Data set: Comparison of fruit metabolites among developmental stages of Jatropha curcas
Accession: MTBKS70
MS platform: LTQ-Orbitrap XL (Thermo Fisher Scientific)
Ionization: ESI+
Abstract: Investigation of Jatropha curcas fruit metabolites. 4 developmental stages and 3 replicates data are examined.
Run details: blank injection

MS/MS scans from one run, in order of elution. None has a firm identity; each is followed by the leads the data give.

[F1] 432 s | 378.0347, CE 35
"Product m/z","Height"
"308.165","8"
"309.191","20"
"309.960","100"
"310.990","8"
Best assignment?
Reads as inorganic or metal-containing ion. This scan alone may not settle the call.

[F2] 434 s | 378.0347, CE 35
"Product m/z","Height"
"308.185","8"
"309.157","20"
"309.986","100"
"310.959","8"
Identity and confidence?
Reads as inorganic or metal-containing ion. This scan alone may not settle the call.

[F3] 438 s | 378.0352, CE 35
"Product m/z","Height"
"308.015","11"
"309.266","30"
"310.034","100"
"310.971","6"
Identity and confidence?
Reads as inorganic or metal-containing ion. This scan alone may not settle the call.

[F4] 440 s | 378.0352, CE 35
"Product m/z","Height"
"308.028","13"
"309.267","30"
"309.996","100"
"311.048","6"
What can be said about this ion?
Reads as inorganic or metal-containing ion. This scan alone may not settle the call.

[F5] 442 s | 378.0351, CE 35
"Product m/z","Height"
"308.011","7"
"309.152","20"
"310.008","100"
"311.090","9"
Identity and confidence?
Reads as inorganic or metal-containing ion. This scan alone may not settle the call.

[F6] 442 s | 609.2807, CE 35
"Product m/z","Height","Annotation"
"174.119","3",""
"195.061","16","C5H11N2O6+"
"196.144","6",""
"224.187","3",""
"236.105","5","C16H14NO+"
"237.153","5",""
"336.311","2",""
"337.215","2",""
"348.106","2",""
"349.194","2",""
"365.231","8",""
"366.208","14","C23H28NO3+"
"367.186","2",""
"368.200","7","C26H26NO+"
"369.174","10",""
"397.290","57","C30H37+"
"398.239","99",""
"399.192","2",""
"405.267","2",""
"435.279","3",""
"436.232","8","C23H34NO7+"
"437.240","12",""
"448.194","60",""
"449.193","100",""
"561.335","2",""
"578.181","38",""
"592.282","4",""
"593.324","3",""
Which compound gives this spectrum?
Tentatively Reserpine, COC(=O)C1C2CC3c4[nH]c5cc(OC)ccc5c4CCN3CC2CC(OC(=O)c2cc(OC)c(OC)c(OC)c2)C1OC (C33H40N2O9, [M+H]+).

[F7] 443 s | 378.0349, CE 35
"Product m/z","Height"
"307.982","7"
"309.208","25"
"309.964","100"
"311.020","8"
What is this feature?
Reads as inorganic or metal-containing ion.

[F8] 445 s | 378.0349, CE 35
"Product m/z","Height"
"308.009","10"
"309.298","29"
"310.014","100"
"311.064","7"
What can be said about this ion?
Reads as inorganic or metal-containing ion. This scan alone may not settle the call.
